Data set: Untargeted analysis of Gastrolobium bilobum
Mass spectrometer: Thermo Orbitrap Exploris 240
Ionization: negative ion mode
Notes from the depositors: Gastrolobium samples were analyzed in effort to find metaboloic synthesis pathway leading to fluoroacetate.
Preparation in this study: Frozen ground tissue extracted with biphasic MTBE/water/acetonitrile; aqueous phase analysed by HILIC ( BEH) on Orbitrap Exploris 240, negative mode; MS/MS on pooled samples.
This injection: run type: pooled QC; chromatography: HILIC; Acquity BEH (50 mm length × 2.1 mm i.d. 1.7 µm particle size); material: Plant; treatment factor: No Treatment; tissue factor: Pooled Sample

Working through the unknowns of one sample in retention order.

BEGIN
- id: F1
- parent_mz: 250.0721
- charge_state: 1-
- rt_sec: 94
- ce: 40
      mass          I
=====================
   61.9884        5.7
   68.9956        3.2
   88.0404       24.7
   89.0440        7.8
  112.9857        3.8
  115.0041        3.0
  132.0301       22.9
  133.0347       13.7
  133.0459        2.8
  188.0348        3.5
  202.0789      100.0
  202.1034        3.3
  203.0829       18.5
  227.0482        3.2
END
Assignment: Best ion formula, uncertain: C12H12NO5-. Some main peaks are unassigned, so the spectrum may be mixed.

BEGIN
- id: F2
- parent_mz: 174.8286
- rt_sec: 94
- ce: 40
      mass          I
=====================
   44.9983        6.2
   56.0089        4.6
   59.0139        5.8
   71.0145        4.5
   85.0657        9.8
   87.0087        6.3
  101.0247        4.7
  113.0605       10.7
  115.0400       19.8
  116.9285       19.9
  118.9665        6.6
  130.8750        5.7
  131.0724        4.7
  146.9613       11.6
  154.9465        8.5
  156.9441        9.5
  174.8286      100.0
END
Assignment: Formula: undetermined. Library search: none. The spectrum may be mixed.

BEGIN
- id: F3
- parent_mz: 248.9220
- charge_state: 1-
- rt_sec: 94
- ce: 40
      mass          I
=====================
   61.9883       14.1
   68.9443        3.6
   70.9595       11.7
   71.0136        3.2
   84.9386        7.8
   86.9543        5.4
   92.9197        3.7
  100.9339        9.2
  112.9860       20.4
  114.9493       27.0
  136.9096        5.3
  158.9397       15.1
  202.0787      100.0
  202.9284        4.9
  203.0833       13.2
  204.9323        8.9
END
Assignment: Likely inorganic or metal-containing ion.

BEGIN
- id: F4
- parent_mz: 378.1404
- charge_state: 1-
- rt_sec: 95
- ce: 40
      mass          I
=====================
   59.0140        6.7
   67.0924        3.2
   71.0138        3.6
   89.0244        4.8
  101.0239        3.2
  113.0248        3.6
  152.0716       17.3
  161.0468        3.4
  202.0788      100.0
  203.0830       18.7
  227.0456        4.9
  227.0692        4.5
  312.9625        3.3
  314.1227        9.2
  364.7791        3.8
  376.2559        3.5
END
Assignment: Small ions: 152.0716 C8H10NO2-, 59.0140 C2H3O2-. Formula: undetermined. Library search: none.

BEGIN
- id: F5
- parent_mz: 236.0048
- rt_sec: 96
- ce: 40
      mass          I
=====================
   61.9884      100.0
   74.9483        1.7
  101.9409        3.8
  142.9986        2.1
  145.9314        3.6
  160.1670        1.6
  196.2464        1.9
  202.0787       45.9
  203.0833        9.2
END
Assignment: Best ion formula, uncertain: C6H6NO9-. The spectrum may be mixed.

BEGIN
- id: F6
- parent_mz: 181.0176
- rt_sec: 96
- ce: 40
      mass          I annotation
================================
   44.9983        7.7    CHO2-
   63.9627       12.5
   78.9860      100.0  CH3O2S-
   92.9201       41.4
  112.9859       16.1
  114.8621        4.3
  122.0797        4.7
  136.9096       28.5
  159.0174        4.5
  181.0177       35.9 C5H9O5S- (precursor)
END
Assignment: Best ion formula, uncertain: C5H9O5S-.
Candidates, with the chance of each: (2,2-dihydroxy-4-methyloxathiolan-4-yl) formate, CC1(OC=O)COS(O)(O)C1 as [M-H]- 0.20 | 1,1-dioxothiolan-3-ol, O=S1(=O)CCC(O)C1 as [M+HCOO]- 0.05 | (2,2-dihydroxy-5-methyloxathiolan-4-yl) formate, CC1OS(O)(O)CC1OC=O as [M-H]- 0.04 | other 0.71

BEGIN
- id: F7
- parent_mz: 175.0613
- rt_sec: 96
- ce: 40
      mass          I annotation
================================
   44.0353       13.0
   44.9983       42.0    CHO2-
   55.0237       12.1
   59.0140       28.6  C2H3O2-
   59.9482       12.1
   86.9470       16.0
   87.0091       40.2 C3H3O3- (loss of C4H8O2)
  113.0611       21.1 C6H9O2- (loss of CH2O3)
  115.0041       49.0 C4H3O4- (loss of C3H8O)
  115.0402       31.7 C5H7O3- (loss of C2H4O2)
  116.9287      100.0
  124.1439       16.2
  146.9615       21.4
  175.0619       58.5 C7H11O5- (precursor)
END
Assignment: Ion formula C7H11O5-; adduct and structure open. The spectrum may be mixed.

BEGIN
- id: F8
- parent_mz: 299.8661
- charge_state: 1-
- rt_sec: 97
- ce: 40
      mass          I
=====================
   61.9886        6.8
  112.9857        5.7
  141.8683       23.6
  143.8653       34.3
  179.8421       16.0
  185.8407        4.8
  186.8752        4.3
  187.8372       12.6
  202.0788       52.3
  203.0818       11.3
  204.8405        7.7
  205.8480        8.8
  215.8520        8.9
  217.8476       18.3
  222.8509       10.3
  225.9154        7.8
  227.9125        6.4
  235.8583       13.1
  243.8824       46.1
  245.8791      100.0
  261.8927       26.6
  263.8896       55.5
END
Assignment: Likely inorganic or metal-containing ion.

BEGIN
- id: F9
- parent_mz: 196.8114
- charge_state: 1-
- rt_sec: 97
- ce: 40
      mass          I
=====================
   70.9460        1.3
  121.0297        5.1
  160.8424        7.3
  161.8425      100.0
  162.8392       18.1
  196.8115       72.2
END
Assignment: Likely inorganic or metal-containing ion.

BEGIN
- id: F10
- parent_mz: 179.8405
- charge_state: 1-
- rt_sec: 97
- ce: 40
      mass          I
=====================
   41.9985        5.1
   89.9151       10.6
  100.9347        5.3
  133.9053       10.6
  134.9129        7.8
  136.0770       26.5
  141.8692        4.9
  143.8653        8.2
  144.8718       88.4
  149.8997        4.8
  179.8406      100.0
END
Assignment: Likely inorganic or metal-containing ion.

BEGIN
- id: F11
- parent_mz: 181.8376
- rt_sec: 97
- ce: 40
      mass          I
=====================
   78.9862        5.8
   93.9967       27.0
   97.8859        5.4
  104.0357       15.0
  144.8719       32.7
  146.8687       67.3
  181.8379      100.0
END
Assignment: Likely inorganic or metal-containing ion.

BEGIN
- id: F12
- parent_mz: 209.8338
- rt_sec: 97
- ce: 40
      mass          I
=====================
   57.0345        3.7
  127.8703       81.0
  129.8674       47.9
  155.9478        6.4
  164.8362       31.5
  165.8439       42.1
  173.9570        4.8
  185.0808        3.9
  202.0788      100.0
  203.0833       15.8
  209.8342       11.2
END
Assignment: Precursor loses CO2 to 165.8439. Formula: undetermined. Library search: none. The spectrum may be mixed.

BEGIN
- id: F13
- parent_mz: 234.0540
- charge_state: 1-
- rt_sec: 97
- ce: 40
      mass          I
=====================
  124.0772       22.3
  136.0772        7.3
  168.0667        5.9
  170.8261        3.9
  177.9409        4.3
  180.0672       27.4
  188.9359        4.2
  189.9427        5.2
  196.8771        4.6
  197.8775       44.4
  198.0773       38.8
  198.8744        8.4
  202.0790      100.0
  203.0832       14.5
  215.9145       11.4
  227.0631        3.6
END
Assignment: Precursor loses HCl to 198.0773. Small ions: 168.0667 C8H10NO3-, 136.0772 C8H10NO-, 124.0772 C7H10NO-. Formula: undetermined. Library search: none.

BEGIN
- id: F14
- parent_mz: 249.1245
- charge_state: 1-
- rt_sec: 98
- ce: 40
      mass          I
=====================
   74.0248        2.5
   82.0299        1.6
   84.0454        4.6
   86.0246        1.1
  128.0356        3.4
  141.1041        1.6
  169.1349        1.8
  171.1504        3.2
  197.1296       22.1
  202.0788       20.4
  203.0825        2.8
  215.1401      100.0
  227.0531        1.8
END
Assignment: Ion formula C13H17N2O3-; adduct and structure open. This scan alone may not settle the call. Some main peaks are unassigned, so the spectrum may be mixed.

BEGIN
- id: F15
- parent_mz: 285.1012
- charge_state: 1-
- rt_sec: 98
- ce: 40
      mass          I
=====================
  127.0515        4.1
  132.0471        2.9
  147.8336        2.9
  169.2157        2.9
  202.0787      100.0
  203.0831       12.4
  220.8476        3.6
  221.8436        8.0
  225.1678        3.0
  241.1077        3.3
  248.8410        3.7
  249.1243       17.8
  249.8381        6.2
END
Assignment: Ion formula C13H18ClN2O3-; adduct and structure open. This ion alone may not settle the call. Some main peaks are unassigned, so the spectrum may be mixed.

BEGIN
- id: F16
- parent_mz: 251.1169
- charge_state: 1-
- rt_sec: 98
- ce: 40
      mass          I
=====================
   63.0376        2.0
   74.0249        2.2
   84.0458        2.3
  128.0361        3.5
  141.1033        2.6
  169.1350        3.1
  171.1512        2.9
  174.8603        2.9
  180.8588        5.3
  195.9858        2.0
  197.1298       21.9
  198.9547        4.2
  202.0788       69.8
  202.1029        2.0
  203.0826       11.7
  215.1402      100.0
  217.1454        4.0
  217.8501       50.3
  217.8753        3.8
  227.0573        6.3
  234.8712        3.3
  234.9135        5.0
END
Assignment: Ion formula C10H20ClN2O3-; adduct and structure open. This ion alone may not settle the call.

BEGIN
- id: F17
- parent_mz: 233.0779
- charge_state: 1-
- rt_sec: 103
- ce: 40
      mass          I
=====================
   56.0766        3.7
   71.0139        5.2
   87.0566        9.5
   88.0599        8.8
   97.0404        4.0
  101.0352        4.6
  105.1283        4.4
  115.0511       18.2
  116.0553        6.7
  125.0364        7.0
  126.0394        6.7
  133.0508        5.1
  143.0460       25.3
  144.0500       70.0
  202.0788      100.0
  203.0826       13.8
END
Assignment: Ion formula C8H13N2O6-; adduct and structure open. This scan alone may not settle the call. Some main peaks are unassigned, so the spectrum may be mixed.

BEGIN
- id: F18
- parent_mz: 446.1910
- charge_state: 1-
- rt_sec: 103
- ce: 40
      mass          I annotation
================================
  106.0433        4.3
  106.1466        3.5
  116.0722        4.2 C5H10NO2-
  142.0515        4.8 C6H8NO3-
  155.0828        6.6 C7H11N2O2-
  195.0750        4.0 C7H12N2NaO3-
  202.0787       86.2
  203.0833       12.8
  204.0009        2.5
  204.0287        2.9
  236.1687        3.0
  294.1430       16.0 C12H21N3NaO4-
  400.1855      100.0 C19H27N3NaO5- (loss of CH2O2)
  400.2521        6.0
END
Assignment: Best ion formula, uncertain: C20H29N3NaO7-. This ion alone may not settle the call.

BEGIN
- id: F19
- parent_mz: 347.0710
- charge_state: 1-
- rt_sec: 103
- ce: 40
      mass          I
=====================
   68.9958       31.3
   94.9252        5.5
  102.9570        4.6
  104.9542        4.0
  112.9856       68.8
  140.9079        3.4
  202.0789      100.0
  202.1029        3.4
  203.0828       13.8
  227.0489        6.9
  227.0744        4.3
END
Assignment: Best ion formula, uncertain: C10H14F3N2O8-. This ion alone may not settle the call.

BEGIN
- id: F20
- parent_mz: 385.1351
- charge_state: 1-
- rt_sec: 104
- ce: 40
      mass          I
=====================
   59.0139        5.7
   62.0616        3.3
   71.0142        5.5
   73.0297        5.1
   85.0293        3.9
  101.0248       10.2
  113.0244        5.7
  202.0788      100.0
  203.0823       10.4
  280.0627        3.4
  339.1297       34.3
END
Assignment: Ion formula C14H25O12-; adduct and structure open. Some main peaks are unassigned, so the spectrum may be mixed.

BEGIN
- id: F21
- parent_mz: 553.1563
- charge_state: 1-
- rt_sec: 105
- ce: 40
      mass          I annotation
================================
  112.9858        5.7
  202.0788      100.0
  203.0830       15.0
  227.0558        5.8 C10H11O6-
  233.0968        5.6 C17H13O-
  283.0638        3.9
  287.0938        3.6
  313.0728       21.9
  343.0827       15.4 C18H15O7-
  373.0928        5.2 C19H17O8-
  433.1162        8.7
  553.1500       12.3 C25H29O14- (precursor)
END
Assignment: [M-H]- of C25H30O14; best candidate, uncertain: O=C(c1ccccc1)c1c(O)c(C2OC(CO)C(O)C(O)C2O)c(O)c(C2OC(CO)C(O)C(O)C2O)c1O.
Candidates for C25H30O14 [M-H]-, with the chance of each: O=C(c1ccccc1)c1c(O)c(C2OC(CO)C(O)C(O)C2O)c(O)c(C2OC(CO)C(O)C(O)C2O)c1O 0.63 | other 0.37

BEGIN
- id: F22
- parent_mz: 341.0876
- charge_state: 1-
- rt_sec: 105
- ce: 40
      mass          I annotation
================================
  102.9571        4.9
  104.9539        7.5
  135.0452       58.1  C8H7O2-
  179.0146        2.7
  179.0350      100.0  C9H7O4-
  202.0788       68.5
  203.0830        9.5
  227.0395        3.6
  227.0660        5.6
  255.1584        2.0
  305.9095        2.3
  341.0908        4.1 C15H17O9- (precursor)
END
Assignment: Tentatively Caffeic acid 3-glucoside, O=C(O)C=Cc1ccc(O)c(OC2OC(CO)C(O)C(O)C2O)c1 or a related isomer (C15H18O9, [M-H]-).
Candidates for C15H18O9 [M-H]-, with the chance of each: Caffeic acid 3-glucoside, O=C(O)C=Cc1ccc(O)c(OC2OC(CO)C(O)C(O)C2O)c1 0.11 | O=C(O)C=Cc1cc(O)cc(OC2OC(CO)C(O)C(O)C2O)c1 0.04 | O=C(O)C=Cc1ccc(O)cc1OC1OC(CO)C(O)C(O)C1O 0.03 | other 0.82
